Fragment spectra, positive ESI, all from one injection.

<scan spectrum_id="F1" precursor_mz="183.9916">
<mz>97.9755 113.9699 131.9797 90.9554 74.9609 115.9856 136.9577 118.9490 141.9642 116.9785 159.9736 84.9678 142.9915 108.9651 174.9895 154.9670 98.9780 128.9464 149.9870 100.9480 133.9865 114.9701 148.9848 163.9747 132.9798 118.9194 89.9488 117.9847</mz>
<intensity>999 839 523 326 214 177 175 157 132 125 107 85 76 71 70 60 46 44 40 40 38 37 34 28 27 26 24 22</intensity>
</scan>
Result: Likely inorganic or metal-containing ion. Confidence 0.80. Elutes at 10.1 min.

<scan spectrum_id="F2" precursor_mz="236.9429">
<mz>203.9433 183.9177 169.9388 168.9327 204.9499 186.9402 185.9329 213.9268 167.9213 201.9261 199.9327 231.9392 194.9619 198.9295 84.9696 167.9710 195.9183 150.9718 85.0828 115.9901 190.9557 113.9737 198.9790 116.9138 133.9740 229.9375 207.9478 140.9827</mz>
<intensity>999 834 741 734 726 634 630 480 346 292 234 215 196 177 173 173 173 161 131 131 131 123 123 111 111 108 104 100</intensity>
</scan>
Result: Likely inorganic or metal-containing ion. Confidence 0.80. Elutes at 10.1 min.

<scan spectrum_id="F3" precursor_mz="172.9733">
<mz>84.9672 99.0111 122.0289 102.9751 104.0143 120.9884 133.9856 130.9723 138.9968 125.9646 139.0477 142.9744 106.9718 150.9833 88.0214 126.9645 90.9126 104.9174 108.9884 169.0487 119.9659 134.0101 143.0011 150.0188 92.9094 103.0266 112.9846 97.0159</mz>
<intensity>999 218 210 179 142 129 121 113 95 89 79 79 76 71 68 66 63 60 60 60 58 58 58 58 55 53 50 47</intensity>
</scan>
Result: Likely inorganic or metal-containing ion. This scan alone may not settle the call. Confidence 0.78. Elutes at 10.1 min.

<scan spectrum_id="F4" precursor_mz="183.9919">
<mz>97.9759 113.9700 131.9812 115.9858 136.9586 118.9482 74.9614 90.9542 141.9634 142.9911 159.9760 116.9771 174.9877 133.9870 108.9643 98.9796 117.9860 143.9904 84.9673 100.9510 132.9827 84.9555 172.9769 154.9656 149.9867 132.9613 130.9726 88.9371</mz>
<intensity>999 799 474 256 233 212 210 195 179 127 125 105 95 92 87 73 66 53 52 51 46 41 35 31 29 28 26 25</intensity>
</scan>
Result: Likely inorganic or metal-containing ion. Confidence 0.80. Elutes at 10.1 min.

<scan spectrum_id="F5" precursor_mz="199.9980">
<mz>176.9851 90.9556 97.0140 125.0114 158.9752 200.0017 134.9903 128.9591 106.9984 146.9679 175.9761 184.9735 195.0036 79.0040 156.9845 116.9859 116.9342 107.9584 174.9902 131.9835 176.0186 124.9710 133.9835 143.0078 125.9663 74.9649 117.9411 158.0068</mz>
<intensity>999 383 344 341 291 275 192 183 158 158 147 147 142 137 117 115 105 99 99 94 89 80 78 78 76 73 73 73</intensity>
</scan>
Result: Likely inorganic or metal-containing ion. This scan alone may not settle the call. Confidence 0.78. Elutes at 10.2 min.

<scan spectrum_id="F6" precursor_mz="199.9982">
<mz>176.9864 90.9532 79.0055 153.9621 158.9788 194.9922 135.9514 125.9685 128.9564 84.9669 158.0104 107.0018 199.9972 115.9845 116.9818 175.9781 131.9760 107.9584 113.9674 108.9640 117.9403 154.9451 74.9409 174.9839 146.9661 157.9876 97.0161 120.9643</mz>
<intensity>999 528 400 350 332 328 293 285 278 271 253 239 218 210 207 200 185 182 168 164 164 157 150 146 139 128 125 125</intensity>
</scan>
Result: Likely inorganic or metal-containing ion. This scan alone may not settle the call. Confidence 0.78. Elutes at 10.2 min.

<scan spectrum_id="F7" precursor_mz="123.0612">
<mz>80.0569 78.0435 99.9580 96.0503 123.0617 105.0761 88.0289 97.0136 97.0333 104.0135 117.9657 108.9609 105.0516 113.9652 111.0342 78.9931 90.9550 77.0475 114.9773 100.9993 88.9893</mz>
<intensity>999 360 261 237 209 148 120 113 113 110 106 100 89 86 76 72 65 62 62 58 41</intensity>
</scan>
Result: Losses from the precursor: HCN to 96.0503, HNCO to 80.0569. No formula scored well. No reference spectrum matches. Elutes at 10.2 min.

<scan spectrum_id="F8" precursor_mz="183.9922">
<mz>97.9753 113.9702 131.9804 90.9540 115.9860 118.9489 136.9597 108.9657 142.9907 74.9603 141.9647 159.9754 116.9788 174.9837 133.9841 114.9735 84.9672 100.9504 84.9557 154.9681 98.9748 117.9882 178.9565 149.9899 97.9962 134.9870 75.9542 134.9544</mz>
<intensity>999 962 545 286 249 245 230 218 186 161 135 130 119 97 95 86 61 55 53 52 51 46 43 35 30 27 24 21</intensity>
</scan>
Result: Likely inorganic or metal-containing ion. Confidence 0.80. Elutes at 10.2 min.

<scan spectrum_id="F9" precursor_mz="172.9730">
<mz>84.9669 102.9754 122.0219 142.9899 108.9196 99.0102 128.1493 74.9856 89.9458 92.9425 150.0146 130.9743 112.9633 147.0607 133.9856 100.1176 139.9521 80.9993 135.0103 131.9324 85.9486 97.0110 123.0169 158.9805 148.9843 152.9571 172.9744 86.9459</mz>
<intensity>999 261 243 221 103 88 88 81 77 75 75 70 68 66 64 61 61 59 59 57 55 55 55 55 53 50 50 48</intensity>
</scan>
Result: Likely inorganic or metal-containing ion. This scan alone may not settle the call. Confidence 0.78. Elutes at 10.2 min.

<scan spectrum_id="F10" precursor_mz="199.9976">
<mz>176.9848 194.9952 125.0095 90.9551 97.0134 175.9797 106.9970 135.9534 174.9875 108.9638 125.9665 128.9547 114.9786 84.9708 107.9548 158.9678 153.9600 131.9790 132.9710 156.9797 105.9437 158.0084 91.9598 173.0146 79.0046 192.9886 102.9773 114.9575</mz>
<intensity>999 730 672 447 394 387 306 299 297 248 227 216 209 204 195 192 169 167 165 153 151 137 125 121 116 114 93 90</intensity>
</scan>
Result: Likely inorganic or metal-containing ion. Confidence 0.80. Elutes at 10.2 min.

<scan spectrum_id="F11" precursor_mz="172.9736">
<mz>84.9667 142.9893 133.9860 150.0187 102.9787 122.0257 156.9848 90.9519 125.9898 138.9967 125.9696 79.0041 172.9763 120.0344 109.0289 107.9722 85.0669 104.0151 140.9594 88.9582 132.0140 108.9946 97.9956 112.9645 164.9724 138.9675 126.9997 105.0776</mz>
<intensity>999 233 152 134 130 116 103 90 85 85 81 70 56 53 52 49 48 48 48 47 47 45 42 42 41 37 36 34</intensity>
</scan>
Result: Likely inorganic or metal-containing ion. This scan alone may not settle the call. Confidence 0.78. Elutes at 10.2 min.

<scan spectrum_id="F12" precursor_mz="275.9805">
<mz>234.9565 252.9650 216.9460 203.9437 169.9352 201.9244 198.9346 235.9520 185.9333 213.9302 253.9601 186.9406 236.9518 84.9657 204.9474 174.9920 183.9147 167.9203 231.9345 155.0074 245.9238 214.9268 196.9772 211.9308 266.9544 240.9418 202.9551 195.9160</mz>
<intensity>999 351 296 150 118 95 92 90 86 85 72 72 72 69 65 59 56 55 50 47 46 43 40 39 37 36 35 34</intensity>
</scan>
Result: Likely inorganic or metal-containing ion. Confidence 0.80. Elutes at 10.2 min.

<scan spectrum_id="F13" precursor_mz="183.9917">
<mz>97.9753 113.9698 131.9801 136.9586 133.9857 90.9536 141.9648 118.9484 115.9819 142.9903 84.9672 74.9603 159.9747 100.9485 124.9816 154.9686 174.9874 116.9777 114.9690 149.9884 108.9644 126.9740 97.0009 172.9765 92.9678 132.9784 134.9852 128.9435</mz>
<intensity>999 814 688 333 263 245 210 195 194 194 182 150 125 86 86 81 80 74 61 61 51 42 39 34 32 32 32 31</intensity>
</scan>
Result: Likely inorganic or metal-containing ion. Confidence 0.80. Elutes at 10.2 min.

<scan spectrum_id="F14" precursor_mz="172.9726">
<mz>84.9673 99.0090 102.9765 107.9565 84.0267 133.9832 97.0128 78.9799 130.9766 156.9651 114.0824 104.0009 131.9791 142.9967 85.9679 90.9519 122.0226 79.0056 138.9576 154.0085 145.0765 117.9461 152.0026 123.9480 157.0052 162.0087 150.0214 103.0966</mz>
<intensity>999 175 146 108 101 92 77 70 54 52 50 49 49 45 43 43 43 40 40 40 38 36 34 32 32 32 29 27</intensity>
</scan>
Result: Likely inorganic or metal-containing ion. Confidence 0.80. Elutes at 10.3 min.

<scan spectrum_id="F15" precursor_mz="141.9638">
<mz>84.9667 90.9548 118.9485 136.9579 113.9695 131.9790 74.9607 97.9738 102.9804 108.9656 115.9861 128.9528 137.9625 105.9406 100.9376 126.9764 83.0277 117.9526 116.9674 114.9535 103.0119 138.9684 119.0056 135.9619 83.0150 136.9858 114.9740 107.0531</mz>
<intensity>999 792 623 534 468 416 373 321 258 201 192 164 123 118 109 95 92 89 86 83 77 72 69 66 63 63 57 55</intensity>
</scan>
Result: Likely inorganic or metal-containing ion. Confidence 0.80. Elutes at 10.3 min.

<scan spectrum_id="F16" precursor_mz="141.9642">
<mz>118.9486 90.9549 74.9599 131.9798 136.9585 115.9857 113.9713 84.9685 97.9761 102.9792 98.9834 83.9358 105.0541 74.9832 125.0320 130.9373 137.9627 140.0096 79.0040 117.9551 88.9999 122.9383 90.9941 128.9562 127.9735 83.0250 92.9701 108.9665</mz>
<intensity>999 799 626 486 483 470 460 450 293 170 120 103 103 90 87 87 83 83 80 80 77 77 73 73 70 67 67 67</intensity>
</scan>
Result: Likely inorganic or metal-containing ion. This scan alone may not settle the call. Confidence 0.78. Elutes at 10.3 min.

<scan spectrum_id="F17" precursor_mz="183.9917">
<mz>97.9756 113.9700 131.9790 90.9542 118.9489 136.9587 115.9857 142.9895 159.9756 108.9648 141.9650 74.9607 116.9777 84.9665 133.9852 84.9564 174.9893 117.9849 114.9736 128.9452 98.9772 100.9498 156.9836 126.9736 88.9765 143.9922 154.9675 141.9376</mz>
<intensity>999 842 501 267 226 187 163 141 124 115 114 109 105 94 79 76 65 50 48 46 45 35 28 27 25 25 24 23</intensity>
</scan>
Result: Likely inorganic or metal-containing ion. Confidence 0.80. Elutes at 10.3 min.

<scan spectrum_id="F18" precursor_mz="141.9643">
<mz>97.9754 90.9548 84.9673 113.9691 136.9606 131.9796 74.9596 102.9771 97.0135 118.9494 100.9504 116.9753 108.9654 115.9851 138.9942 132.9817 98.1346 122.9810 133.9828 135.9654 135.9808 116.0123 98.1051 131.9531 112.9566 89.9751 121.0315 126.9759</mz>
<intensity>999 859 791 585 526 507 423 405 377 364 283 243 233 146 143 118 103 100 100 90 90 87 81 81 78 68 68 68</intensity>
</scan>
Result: Likely inorganic or metal-containing ion. Confidence 0.80. Elutes at 10.3 min.

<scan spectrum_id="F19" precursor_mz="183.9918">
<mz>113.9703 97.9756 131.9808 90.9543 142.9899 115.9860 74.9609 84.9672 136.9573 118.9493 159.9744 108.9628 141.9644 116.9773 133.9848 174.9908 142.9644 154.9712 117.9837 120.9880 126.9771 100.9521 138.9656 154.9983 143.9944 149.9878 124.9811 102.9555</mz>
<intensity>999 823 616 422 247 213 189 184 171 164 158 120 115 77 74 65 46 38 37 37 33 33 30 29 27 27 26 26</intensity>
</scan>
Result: Likely inorganic or metal-containing ion. Confidence 0.80. Elutes at 10.3 min.

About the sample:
Mass spectrometer: impact
Preparation in this study: Tissue homogenized in 50% methanol (aqueous) then 3:1 dichloromethane:methanol (organic); UHPLC C8 column, water/acetonitrile with 0.1% formic acid; Bruker Maxis Impact HD QTOF, positive mode, data-dependent MS/MS.
Sample metadata: run type: pooled QC; method: organic extract, LC-MS positive
Study: Leishmania major ear infection Apr 2017
Keywords: cutaneous leishmaniasis, ear
